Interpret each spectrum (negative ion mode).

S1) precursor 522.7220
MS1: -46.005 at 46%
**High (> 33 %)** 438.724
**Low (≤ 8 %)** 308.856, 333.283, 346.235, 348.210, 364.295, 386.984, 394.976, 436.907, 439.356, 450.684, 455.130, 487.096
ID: Reads as inorganic or metal-containing ion. (p = 0.65). Elutes at 663 s. CE 35.

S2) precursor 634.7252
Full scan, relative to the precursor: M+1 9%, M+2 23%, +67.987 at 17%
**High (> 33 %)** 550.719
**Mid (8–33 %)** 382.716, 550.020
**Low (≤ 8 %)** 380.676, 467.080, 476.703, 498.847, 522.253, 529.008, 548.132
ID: Reads as inorganic or metal-containing ion. (p = 0.65). Elutes at 667 s. CE 35.

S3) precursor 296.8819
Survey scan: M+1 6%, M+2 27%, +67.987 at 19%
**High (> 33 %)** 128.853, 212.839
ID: Reads as inorganic or metal-containing ion. This scan alone may not settle the call. (p = 0.78). Elutes at 670 s. CE 35.

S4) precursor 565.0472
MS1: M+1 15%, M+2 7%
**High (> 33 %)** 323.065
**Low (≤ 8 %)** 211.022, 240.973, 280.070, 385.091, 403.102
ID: Ion formula probably C15H23N2O17P2-. This scan alone may not settle the call. (p = 0.77). Elutes at 670 s. CE 35.
Ranked candidates for C15H24N2O17P2 [M-H]-: Uridine diphosphate glucose, O=c1nc(O)ccn1C1OC(COP(=O)(O)OP(=O)(O)OC2OC(CO)C(O)C(O)C2O)C(O)C1O: 34%; not listed: 66%

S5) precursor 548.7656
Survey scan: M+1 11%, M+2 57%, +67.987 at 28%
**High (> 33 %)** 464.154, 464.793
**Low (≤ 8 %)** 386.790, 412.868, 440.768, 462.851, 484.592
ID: Reads as inorganic or metal-containing ion. (p = 0.65). Elutes at 672 s. CE 35.

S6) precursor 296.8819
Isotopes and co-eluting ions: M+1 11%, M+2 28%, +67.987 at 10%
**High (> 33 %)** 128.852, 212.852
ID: Reads as inorganic or metal-containing ion. This scan alone may not settle the call. (p = 0.78). Elutes at 673 s. CE 35.

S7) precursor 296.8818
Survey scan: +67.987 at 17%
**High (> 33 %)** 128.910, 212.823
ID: Reads as inorganic or metal-containing ion. This scan alone may not settle the call. (p = 0.78). Elutes at 674 s. CE 35.

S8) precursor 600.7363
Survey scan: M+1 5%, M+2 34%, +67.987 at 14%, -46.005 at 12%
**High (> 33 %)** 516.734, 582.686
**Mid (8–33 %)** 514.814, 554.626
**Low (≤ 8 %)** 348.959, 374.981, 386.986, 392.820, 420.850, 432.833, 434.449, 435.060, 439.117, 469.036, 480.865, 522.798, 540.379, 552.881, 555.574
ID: Reads as inorganic or metal-containing ion. (p = 0.65). Elutes at 675 s. CE 35.

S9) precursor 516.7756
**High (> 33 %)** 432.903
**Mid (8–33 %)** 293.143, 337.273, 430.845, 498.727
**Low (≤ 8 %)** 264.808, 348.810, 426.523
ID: Reads as inorganic or metal-containing ion. (p = 0.65) The spectrum may be mixed. Elutes at 677 s. CE 35.

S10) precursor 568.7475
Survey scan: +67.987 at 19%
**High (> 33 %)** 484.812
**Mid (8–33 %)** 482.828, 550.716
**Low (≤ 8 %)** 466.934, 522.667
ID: Reads as inorganic or metal-containing ion. (p = 0.65). Elutes at 679 s. CE 35.

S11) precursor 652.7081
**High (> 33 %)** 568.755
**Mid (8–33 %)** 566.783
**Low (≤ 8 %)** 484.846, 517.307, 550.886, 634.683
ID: Reads as inorganic or metal-containing ion. (p = 0.65). Elutes at 680 s. CE 35.

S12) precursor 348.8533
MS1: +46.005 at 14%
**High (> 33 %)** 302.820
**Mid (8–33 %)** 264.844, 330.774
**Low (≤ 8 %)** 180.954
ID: Reads as inorganic or metal-containing ion. (p = 0.65). Elutes at 681 s. CE 35.

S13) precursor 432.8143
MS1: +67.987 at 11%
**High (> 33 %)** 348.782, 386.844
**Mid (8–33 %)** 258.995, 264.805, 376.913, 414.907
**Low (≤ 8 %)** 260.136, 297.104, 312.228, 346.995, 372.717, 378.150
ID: Reads as inorganic or metal-containing ion. (p = 0.65). Elutes at 682 s. CE 35.

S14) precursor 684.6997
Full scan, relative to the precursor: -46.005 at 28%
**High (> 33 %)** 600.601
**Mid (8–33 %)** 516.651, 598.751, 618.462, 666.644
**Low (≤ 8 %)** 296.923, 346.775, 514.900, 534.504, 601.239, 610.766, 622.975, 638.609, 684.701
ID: Reads as inorganic or metal-containing ion. (p = 0.65). Elutes at 683 s. CE 35.

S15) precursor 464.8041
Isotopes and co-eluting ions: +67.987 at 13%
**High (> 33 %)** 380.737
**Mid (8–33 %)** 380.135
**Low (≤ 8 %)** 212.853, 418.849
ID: Reads as inorganic or metal-containing ion. (p = 0.65). Elutes at 684 s. CE 35.

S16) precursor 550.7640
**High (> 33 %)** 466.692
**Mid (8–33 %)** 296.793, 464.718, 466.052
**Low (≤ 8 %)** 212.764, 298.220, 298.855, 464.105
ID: Reads as inorganic or metal-containing ion. (p = 0.65). Elutes at 690 s. CE 35.

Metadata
Listed for the study as a whole: Petroselinum crispum, blank sample
Mass spectrometer: LTQ-FT (Thermo Fisher Scientific)
This injection: tissue: shoot; organism: Petroselinum crispum; treatment: cultivation shelf grown
Title: LC-MS analysis of parsley
Accession: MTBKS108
